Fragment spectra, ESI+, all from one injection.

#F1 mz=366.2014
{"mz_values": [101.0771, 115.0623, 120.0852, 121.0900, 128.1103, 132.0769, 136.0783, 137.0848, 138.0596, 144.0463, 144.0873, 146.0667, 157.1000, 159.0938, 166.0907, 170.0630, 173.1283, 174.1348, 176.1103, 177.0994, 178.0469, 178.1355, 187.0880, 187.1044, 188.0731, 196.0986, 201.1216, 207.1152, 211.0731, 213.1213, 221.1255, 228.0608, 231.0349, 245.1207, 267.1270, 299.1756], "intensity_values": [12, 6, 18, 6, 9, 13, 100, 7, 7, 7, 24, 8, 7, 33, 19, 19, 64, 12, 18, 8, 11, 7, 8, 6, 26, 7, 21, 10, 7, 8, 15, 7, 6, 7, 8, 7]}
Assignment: Tentative composition C18H28N3O5+. It comes off at 2.7 min.

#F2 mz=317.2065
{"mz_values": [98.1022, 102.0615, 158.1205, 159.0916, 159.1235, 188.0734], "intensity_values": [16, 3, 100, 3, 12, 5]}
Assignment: Tentative composition C15H29N2O5+. A better scan would help confirm this. Some main peaks are unassigned, so the spectrum may be mixed. It comes off at 3.1 min.

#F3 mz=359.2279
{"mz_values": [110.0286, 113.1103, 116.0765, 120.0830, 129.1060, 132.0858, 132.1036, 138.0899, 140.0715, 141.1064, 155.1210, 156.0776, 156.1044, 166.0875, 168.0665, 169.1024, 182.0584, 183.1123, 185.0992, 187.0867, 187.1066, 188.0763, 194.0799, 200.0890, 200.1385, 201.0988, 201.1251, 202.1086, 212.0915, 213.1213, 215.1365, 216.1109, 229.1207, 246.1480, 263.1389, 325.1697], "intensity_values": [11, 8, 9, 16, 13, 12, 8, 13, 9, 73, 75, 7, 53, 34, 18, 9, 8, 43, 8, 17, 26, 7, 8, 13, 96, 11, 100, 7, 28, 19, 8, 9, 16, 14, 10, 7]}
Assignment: The ion is C16H31N4O5+. A better scan would help confirm this. It comes off at 2.8 min.

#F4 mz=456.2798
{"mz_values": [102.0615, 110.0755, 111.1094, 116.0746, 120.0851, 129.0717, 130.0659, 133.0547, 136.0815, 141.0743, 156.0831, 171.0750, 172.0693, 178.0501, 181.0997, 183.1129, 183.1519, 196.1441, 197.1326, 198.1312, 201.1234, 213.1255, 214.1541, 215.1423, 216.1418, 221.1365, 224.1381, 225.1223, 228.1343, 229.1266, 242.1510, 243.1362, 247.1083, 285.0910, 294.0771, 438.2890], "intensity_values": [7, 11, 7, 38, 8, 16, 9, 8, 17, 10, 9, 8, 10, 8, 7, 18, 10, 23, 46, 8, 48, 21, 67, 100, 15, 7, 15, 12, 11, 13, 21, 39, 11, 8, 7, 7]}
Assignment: Tentative composition C21H38N5O6+. The call may need more than this one scan. Confidence 0.54. It comes off at 2.8 min.
Peak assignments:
129.0717 C10H9+
130.0659 C9H8N+
178.0501 C9H8NO3+
183.1129 C9H15N2O2+
196.1441 C10H18N3O+
197.1326 C15H17+
201.1234 C9H17N2O3+
213.1255 C10H17N2O3+
215.1423 C13H17N3+•
228.1343 C10H18N3O3+
242.1510 C11H20N3O3+
243.1362 C11H19N2O4+
247.1083 C13H15N2O3+
Structure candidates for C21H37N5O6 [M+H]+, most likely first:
0.12 Gln-Leu-Val-Pro, CC(C)CC(NC(=O)C(N)CCC(N)=O)C(=O)NC(C(=O)N1CCCC1C(=O)O)C(C)C
0.88 not listed

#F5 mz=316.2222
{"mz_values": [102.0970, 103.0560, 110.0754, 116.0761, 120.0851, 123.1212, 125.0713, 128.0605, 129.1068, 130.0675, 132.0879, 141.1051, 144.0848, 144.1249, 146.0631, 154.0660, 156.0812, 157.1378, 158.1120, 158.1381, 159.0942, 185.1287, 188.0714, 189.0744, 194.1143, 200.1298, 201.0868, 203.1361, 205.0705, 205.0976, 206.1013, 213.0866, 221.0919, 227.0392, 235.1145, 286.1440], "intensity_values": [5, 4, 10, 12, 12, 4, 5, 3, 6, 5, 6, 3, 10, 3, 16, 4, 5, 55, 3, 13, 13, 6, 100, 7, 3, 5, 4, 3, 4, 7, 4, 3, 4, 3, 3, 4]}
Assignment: Tentative composition C15H30N3O4+. A better scan would help confirm this. Some main peaks are unassigned, so the spectrum may be mixed. It comes off at 2.9 min.

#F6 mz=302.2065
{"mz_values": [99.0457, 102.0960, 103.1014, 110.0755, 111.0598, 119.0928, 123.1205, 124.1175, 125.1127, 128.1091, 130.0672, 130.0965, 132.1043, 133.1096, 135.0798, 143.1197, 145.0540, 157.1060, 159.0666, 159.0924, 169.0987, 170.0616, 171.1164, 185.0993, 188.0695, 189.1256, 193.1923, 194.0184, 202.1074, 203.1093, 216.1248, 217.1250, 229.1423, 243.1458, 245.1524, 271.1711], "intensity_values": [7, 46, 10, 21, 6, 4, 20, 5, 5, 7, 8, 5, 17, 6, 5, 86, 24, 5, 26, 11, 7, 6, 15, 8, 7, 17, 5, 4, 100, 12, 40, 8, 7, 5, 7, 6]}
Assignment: Ion C14H28N3O4+, likely [M+H]+ of C14H27N3O4; structure open. A better scan would help confirm this. Confidence 0.79. It comes off at 2.9 min.
Peak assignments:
99.0457 C5H7O2+
143.1197 C7H15N2O+ (C7H13NO3 lost)
145.0540 C9H7NO+•
159.0666 C7H11O4+ (C7H17N3 lost)
159.0924 C10H11N2+ (C4H17NO4 lost)
169.0987 C8H13N2O2+ (C6H15NO2 lost)
189.1256 C8H17N2O3+ (C6H11NO lost)
202.1074 C9H16NO4+ (C5H12N2 lost)
216.1248 C10H18NO4+ (C4H10N2 lost)
245.1524 C11H21N2O4+ (C3H7N lost)
Structure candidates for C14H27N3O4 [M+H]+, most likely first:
0.11 Gly-Ile-Ile, CCC(C)C(NC(=O)C(NC(=O)CN)C(C)CC)C(=O)O
0.08 Gly-Ile-Leu, CCC(C)C(NC(=O)CN)C(=O)NC(CC(C)C)C(=O)O
0.08 Gly-Leu-Ile, CCC(C)C(NC(=O)C(CC(C)C)NC(=O)CN)C(=O)O
0.04 Gly-Leu-Leu, CC(C)CC(NC(=O)C(CC(C)C)NC(=O)CN)C(=O)O
0.03 Ala-Val-Ile, CCC(C)C(NC(=O)C(NC(=O)C(C)N)C(C)C)C(=O)O
0.66 not listed

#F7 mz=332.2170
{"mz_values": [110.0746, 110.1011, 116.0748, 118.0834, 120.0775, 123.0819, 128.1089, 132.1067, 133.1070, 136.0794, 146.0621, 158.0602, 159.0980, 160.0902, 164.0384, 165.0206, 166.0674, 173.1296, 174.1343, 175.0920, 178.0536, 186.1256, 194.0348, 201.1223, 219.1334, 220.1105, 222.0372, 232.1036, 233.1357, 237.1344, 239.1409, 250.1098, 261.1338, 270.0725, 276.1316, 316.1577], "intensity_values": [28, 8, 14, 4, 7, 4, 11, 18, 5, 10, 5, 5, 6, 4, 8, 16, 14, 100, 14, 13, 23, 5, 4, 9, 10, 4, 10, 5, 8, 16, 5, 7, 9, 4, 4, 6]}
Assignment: The ion is C15H30N3O5+. It comes off at 2.9 min.

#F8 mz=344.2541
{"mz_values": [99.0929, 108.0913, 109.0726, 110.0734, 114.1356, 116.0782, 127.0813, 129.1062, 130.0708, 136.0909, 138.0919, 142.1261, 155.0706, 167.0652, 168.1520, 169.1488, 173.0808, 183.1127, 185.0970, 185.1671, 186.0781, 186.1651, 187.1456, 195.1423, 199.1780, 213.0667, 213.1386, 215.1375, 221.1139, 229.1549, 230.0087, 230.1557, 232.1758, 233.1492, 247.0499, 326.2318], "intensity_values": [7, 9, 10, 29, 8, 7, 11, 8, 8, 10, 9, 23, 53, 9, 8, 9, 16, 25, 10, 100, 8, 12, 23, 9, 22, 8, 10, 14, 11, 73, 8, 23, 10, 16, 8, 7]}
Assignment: Ion C17H34N3O4+, likely [M+H]+ of C17H33N3O4; structure open. A better scan would help confirm this. Confidence 0.74. It comes off at 3.0 min.
Peak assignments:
99.0929 C5H11N2+
138.0919 C8H12NO+
155.0706 C8H11O3+ (C9H23N3O lost)
173.0808 C8H13O4+ (C9H21N3 lost)
183.1127 C9H15N2O2+ (C8H19NO2 lost)
185.0970 C13H13O+ (C4H21N3O3 lost)
185.1671 C10H21N2O+ (C7H13NO3 lost)
186.0781 C8H12NO4+ (C9H22N2 lost)
187.1456 C9H19N2O2+ (C8H15NO2 lost)
213.1386 C14H17N2+ (C3H17NO4 lost)
229.1549 C11H21N2O3+ (C6H13NO lost)
233.1492 C10H21N2O4+ (C7H13N lost)
Structure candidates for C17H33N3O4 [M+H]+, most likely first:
0.03 Val-Ile-Ile, CCC(C)C(NC(=O)C(NC(=O)C(N)C(C)C)C(C)CC)C(=O)O
0.03 Leu-Val-Leu, CC(C)CC(N)C(=O)NC(C(=O)NC(CC(C)C)C(=O)O)C(C)C
0.03 Ile-Val-Leu, CCC(C)C(N)C(=O)NC(C(=O)NC(CC(C)C)C(=O)O)C(C)C
0.03 Val-Ile-Leu, CCC(C)C(NC(=O)C(N)C(C)C)C(=O)NC(CC(C)C)C(=O)O
0.03 Ile-Val-Ile, CCC(C)C(N)C(=O)NC(C(=O)NC(C(=O)O)C(C)CC)C(C)C
0.85 not listed

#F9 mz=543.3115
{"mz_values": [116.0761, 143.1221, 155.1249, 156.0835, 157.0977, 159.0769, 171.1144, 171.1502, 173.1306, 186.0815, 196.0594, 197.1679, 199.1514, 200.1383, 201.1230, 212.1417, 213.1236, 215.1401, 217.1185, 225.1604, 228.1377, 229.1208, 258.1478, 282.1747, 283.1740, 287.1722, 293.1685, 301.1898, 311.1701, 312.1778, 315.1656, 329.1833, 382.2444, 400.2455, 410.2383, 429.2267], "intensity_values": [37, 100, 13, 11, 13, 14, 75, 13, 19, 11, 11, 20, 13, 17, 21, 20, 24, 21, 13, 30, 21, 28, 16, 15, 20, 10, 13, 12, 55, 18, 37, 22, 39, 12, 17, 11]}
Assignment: Ion C24H43N6O8+, likely [M+H]+ of C24H42N6O8; structure open. Confidence 0.92. It comes off at 2.8 min.
Peak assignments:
157.0977 C7H13N2O2+
159.0769 C6H11N2O3+
171.1144 C8H15N2O2+
171.1502 C9H19N2O+
173.1306 C8H17N2O2+
213.1236 C10H17N2O3+
215.1401 C10H19N2O3+
217.1185 C9H17N2O4+
225.1604 C12H21N2O2+
283.1740 C8H23N6O5+
287.1722 C12H23N4O4+
293.1685 C19H21N2O+
301.1898 C13H25N4O4+
312.1778 C11H26N3O7+
329.1833 C14H25N4O5+

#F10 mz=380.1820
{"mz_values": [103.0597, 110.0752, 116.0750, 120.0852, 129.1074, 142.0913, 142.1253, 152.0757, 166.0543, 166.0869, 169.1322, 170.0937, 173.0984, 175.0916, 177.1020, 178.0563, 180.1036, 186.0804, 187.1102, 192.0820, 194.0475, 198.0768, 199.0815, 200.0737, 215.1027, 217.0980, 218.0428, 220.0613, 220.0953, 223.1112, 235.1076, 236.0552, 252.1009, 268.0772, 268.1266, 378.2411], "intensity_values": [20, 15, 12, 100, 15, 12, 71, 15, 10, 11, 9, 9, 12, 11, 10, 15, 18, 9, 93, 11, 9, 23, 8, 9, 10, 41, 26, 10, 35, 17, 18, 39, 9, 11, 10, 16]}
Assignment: Tentative composition C18H26N3O6+. Confidence 0.59. It comes off at 2.8 min.
Peak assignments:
166.0543 C11H6N2+•
166.0869 C9H12NO2+
170.0937 C7H12N3O2+
177.1020 C10H13N2O+
180.1036 C10H14NO2+
187.1102 C8H15N2O3+ (C10H11NO3 lost)
192.0820 C14H10N+ (C4H16N2O6 lost)
198.0768 C9H12NO4+ (C9H14N2O2 lost)
215.1027 C9H15N2O4+ (C9H11NO2 lost)
217.0980 C12H13N2O2+ (C6H13NO4 lost)
218.0428 C6H8N3O6+ (C12H18 lost)
220.0613 C11H10NO4+ (C7H16N2O2 lost)
223.1112 C16H15O+ (C2H11N3O5 lost)
235.1076 C12H15N2O3+ (C6H11NO3 lost)
236.0552 C11H10NO5+ (C7H16N2O lost)

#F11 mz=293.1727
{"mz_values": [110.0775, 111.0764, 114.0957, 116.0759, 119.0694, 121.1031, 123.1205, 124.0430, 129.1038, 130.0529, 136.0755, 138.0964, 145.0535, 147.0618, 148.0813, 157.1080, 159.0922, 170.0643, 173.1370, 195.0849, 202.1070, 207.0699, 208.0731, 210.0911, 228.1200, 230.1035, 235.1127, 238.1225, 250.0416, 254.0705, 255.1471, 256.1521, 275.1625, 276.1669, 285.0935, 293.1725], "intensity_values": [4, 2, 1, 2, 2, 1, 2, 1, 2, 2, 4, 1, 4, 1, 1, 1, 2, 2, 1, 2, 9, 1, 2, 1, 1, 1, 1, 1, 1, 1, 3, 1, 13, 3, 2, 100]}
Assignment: Fragments with one fitting formula: 159.0922 C10H11N2+, 129.1038 C6H13N2O+, 121.1031 C9H13+. It comes off at 2.8 min.

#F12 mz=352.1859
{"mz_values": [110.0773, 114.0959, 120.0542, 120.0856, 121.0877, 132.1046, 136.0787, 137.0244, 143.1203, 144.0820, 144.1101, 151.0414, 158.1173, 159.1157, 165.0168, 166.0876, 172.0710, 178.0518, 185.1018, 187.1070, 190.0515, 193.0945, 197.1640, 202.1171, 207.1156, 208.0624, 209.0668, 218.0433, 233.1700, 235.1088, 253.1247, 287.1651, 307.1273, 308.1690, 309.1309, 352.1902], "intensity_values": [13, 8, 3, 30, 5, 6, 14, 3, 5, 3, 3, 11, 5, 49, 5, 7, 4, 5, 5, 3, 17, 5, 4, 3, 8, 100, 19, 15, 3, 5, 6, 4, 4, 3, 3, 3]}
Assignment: Ion C17H26N3O5+, likely [M+H]+ of C17H25N3O5; structure open. It comes off at 2.7 min.

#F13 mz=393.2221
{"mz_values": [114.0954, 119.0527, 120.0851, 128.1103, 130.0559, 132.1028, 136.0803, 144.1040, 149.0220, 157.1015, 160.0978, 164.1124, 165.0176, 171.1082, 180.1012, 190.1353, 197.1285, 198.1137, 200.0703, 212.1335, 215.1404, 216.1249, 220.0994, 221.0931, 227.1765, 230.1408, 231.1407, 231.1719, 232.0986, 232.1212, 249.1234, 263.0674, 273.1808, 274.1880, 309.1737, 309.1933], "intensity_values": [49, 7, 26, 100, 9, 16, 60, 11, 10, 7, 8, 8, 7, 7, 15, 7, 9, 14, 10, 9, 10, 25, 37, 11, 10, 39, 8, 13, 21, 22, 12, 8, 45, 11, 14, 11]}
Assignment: Neutral losses: C6H10O5 to 231.1719. Fragments with one fitting formula: 144.1040 C7H14NO2+. It comes off at 2.9 min.

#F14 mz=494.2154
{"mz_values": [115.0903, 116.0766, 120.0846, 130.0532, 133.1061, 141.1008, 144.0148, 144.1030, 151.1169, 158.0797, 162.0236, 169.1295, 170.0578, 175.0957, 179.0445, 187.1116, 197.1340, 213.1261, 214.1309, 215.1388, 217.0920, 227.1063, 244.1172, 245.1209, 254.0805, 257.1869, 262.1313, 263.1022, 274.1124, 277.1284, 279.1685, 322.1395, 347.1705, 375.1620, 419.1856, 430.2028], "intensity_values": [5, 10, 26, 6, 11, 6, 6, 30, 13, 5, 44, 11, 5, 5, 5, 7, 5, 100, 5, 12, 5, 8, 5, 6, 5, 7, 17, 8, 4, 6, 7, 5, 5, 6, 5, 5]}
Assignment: Ion C20H36N3O9S+, likely [M+H]+ of C20H35N3O9S; structure open. A better scan would help confirm this. Confidence 0.70. It comes off at 2.9 min.
Peak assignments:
120.0846 C5H14NS+
133.1061 C7H17S+
144.0148 CH6NO7+
144.1030 C7H14NO2+
162.0236 C5H8NO3S+
170.0578 C6H8N3O3+
197.1340 C15H17+
213.1261 C10H17N2O3+
215.1388 C10H19N2O3+
217.0920 C10H17O3S+
245.1209 C12H21O3S+
257.1869 C13H25N2O3+
262.1313 C11H20NO6+
274.1124 C12H20NO4S+
347.1705 C16H27O8+ (C4H9N3OS lost)
375.1620 C16H27N2O6S+ (C4H9NO3 lost)
419.1856 C18H31N2O7S+ (C2H5NO2 lost)
430.2028 C19H32N3O6S+ (CH2O2 + H2O lost)

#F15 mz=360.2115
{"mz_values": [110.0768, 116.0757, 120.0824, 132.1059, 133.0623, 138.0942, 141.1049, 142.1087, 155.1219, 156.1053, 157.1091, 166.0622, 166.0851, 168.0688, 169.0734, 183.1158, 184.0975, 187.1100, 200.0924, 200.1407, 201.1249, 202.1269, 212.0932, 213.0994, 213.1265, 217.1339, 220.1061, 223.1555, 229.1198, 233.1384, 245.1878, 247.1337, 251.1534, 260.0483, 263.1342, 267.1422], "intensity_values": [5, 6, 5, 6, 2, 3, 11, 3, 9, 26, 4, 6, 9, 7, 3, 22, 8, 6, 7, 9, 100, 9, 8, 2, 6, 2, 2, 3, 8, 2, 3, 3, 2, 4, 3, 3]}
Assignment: Ion C16H30N3O6+, likely [M+H]+ of C16H29N3O6; structure open. Confidence 0.73. It comes off at 2.9 min.
Peak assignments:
120.0824 C8H10N+
166.0622 C7H8N3O2+ (C9H22O4 lost)
184.0975 C9H14NO3+ (C7H16N2O3 lost)
187.1100 C8H15N2O3+ (C8H15NO3 lost)
200.0924 C9H14NO4+ (C7H16N2O2 lost)
200.1407 C9H18N3O2+ (C7H12O4 lost)
201.1249 C9H17N2O3+ (C7H13NO3 lost)
212.0932 C10H14NO4+ (C6H16N2O2 lost)
229.1198 C10H17N2O4+ (C6H13NO2 lost)

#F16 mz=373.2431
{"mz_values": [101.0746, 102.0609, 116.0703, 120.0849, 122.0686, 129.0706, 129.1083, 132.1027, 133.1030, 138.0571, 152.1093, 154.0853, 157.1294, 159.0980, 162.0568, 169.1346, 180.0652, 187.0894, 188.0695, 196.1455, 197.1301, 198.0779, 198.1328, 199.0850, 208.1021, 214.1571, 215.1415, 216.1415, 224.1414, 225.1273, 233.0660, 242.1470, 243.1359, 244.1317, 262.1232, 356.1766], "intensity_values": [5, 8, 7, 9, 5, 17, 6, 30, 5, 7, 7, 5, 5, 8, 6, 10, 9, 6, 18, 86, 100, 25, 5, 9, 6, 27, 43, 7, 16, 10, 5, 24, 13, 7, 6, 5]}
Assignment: Ion C17H33N4O5+, likely [M+H]+ of C17H32N4O5; structure open. Confidence 0.83. It comes off at 2.9 min.
Peak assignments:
116.0703 C5H10NO2+
129.0706 C10H9+
132.1027 C6H14NO2+
133.1030 C10H13+
162.0568 C9H8NO2+
169.1346 C9H17N2O+
196.1455 C10H18N3O+ (C7H15NO4 lost)
197.1301 C10H17N2O2+ (C7H16N2O3 lost)
198.0779 C9H12NO4+ (C8H21N3O lost)
214.1571 C10H20N3O2+ (C7H13NO3 lost)
215.1415 C10H19N2O3+ (C7H14N2O2 lost)
224.1414 C11H18N3O2+ (C6H15NO3 lost)
243.1359 C11H19N2O4+ (C6H14N2O lost)
244.1317 C10H18N3O4+ (C7H15NO lost)

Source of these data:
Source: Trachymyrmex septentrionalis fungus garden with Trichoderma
Mass spectrometer: impact
Preparation in this study: DCM:MeOH 2:1 extraction; UltiMate 3000 UPLC, Kinetex 1.7 um C18 column (50x2.1 mm), Maxis Q-TOF (Bruker) ESI positive MS/MS.
This injection: extract: dichloromethane-methanol 2:1; treatment: Trichoderma sp. JKS1884; material: fungus garden
Data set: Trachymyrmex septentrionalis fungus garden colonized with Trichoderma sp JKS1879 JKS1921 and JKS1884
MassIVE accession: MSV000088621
